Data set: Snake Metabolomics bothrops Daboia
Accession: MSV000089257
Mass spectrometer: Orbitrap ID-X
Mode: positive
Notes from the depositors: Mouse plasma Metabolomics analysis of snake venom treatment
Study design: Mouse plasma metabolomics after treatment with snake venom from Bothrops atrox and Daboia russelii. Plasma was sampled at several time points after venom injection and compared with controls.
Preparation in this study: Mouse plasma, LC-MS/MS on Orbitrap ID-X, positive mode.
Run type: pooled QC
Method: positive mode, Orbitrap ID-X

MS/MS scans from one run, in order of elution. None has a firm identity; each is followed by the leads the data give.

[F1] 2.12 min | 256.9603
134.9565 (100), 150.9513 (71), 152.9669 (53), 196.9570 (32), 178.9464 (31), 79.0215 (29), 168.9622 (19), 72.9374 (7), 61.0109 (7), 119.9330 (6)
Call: Likely inorganic or metal-containing ion.

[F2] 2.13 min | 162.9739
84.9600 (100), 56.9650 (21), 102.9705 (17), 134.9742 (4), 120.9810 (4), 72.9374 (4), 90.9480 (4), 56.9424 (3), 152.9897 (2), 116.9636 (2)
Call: Likely inorganic or metal-containing ion.

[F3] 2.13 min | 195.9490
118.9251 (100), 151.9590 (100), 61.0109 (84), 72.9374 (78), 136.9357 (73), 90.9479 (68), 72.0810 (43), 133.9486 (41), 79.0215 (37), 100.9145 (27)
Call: Likely inorganic or metal-containing ion.
